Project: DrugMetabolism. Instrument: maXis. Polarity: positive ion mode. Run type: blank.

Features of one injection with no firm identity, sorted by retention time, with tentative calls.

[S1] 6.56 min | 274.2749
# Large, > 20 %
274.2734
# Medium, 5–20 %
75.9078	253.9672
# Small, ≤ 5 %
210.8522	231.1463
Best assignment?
Best ion formula, uncertain: C16H36NO2+.

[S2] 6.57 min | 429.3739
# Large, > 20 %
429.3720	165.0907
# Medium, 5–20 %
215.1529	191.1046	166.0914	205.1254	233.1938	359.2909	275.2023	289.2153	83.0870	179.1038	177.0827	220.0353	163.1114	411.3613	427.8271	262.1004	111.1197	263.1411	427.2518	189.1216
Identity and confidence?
Best ion formula, uncertain: C29H49O2+.

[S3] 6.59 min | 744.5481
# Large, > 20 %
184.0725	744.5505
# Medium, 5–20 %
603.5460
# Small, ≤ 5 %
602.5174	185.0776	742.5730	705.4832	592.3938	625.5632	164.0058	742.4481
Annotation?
Best ion formula, uncertain: C41H79NO8P+.
Peak formulas, by exact mass: 603.5460: C36H76O4P+; 744.5505: C41H79NO8P+ (precursor)

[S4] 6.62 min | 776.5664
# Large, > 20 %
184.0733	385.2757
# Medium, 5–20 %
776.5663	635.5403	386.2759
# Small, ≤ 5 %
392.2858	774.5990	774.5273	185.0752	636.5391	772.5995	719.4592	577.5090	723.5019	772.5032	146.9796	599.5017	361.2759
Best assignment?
Best ion formula, uncertain: C45H79NO7P+. A better scan would help confirm this.
Peak formulas, by exact mass: 635.5403: C43H71O3+

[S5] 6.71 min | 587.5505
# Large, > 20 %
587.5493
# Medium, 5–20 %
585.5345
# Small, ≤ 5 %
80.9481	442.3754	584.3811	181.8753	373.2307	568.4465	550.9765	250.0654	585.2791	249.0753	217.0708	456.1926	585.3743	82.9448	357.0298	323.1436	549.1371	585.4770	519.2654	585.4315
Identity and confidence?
The ion is C36H72N2NaO2+. Another ion of the same compound would help confirm this.

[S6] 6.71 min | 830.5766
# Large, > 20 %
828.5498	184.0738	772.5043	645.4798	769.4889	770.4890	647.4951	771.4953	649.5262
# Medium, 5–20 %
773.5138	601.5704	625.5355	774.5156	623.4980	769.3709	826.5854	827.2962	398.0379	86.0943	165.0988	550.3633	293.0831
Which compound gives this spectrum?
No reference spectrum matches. No confident formula. Neutral losses: C4H8 to 774.5156, C3H9N to 771.4953.

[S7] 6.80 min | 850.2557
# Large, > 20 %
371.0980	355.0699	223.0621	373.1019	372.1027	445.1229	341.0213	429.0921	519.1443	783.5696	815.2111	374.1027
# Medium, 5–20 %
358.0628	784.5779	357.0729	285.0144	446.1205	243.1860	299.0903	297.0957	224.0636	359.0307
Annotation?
Likely siloxane background ion. A better scan would help confirm this.

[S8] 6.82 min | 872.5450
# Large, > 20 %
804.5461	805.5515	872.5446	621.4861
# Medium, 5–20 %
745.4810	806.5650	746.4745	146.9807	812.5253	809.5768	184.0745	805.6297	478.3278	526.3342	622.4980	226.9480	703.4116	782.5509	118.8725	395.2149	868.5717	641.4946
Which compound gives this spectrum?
Best ion formula, uncertain: C47H80NNaO10P+. Another ion of the same compound would help confirm this.
Peak formulas, by exact mass: 146.9807: C2H5NaO4P+; 872.5446: C47H80NNaO10P+ (precursor)

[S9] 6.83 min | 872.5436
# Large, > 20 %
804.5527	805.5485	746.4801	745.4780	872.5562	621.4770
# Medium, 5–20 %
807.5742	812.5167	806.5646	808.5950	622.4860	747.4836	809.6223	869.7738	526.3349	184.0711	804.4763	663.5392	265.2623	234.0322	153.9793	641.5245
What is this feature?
Best ion formula, uncertain: C47H80NNaO10P+. Another ion of the same compound would help confirm this.

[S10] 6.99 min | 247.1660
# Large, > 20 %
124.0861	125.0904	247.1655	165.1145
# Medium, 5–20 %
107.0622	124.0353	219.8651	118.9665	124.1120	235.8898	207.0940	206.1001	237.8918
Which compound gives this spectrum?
The ion is C12H19N6+. A better scan would help confirm this.
Peak formulas, by exact mass: 124.0861: C6H10N3+; 124.1120: C8H14N+; 165.1145: C8H13N4+; 247.1655: C12H19N6+ (precursor)

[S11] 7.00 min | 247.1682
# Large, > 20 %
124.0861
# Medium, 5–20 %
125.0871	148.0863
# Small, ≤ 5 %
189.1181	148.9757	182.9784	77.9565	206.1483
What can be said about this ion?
Best ion formula, uncertain: C16H23O2+.

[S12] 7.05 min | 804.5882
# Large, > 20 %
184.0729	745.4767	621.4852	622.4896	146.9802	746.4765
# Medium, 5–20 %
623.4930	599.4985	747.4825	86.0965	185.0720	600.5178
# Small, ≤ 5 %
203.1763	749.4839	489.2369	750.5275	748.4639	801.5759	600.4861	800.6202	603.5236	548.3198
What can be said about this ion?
Best ion formula, uncertain: C47H83NO7P+. The call may need more than this one scan.
Peak formulas, by exact mass: 86.0965: C5H12N+

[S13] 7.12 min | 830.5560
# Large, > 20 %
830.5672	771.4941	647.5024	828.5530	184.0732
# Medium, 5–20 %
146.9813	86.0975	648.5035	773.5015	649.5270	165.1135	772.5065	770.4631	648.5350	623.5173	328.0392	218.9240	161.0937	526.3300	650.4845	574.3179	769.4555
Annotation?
Best ion formula, uncertain: C44H81NO11P+.
Peak formulas, by exact mass: 86.0975: C5H12N+; 161.0937: C11H13O+; 650.4845: C38H69NO5P+; 772.5065: C41H75NO10P+

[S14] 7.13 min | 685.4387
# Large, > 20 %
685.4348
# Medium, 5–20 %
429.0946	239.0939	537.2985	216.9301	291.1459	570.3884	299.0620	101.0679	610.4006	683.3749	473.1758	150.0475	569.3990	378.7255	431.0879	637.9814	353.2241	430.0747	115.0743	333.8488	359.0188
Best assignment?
Best ion formula, uncertain: C42H63NaO4P+. Another ion of the same compound would help confirm this.

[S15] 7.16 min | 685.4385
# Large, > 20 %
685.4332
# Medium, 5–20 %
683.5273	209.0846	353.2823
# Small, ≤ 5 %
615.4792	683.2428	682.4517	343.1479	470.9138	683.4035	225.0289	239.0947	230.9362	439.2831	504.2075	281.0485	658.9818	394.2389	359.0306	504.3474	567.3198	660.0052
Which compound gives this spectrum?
Best ion formula, uncertain: C42H63NaO4P+. Another ion of the same compound would help confirm this.

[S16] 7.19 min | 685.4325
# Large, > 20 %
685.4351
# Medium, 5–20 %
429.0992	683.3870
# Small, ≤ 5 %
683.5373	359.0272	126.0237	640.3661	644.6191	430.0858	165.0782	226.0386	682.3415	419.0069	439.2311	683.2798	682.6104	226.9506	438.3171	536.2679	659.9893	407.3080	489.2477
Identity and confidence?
Best ion formula, uncertain: C42H63NaO4P+. Another ion of the same compound would help confirm this.

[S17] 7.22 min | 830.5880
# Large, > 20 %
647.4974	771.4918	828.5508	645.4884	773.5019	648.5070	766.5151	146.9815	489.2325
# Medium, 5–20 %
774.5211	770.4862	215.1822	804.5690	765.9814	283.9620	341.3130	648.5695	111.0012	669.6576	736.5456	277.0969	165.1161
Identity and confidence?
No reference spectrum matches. No confident formula. Neutral losses: C4H8 to 774.5211.

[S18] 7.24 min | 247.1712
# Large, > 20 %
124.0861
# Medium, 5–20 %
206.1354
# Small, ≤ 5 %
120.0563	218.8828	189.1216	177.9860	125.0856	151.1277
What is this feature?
Best ion formula, uncertain: C16H23O2+. A better scan would help confirm this.

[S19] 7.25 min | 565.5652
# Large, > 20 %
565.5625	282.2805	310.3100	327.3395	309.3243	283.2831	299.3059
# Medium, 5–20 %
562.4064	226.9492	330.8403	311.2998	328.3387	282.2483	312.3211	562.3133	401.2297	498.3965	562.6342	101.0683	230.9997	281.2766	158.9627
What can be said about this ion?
[M+H]+ of C36H72N2O2; probably N-[2-(hexadecanoylamino)ethyl]octadecanamide, CCCCCCCCCCCCCCCCCC(=O)NCCNC(=O)CCCCCCCCCCCCCCC or a near isomer. A better scan would help confirm this.
Peak formulas, by exact mass: 282.2805: C18H36NO+; 299.3059: C18H39N2O+; 309.3243: C20H41N2+; 310.3100: C20H40NO+; 565.5625: C36H73N2O2+ (precursor)
Structure candidates for C36H72N2O2 [M+H]+, most likely first: N-[2-(hexadecanoylamino)ethyl]octadecanamide, CCCCCCCCCCCCCCCCCC(=O)NCCNC(=O)CCCCCCCCCCCCCCC (0.74); not listed (0.26)

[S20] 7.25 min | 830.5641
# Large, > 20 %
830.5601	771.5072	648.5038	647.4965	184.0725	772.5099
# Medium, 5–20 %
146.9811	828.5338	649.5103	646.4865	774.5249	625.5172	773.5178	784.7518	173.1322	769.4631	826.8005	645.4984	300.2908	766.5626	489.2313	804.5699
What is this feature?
Tentatively the lipid PC O-38:6;O (C46H82NO8P, [M+Na]+). A better scan would help confirm this.
Peak formulas, by exact mass: 146.9811: C2H5NaO4P+; 173.1322: C13H17+; 300.2908: C18H38NO2+; 830.5601: C46H82NNaO8P+ (precursor)

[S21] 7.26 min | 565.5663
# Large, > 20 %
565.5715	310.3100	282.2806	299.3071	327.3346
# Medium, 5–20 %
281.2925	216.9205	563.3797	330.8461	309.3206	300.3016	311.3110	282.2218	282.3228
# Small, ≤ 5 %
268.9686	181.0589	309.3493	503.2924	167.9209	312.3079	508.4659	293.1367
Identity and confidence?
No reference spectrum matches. Candidate ion formulas, none certain: C36H73N2O2+ 0.45.

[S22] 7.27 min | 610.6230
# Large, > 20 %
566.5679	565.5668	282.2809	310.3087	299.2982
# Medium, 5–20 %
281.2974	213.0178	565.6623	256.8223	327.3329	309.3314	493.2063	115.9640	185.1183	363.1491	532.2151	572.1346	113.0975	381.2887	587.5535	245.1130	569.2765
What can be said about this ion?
Best ion formula, uncertain: C38H80N3O2+. Another ion of the same compound would help confirm this.
Peak formulas, by exact mass: 282.2809: C18H36NO+; 310.3087: C20H40NO+; 327.3329: C20H43N2O+; 565.5668: C36H73N2O2+
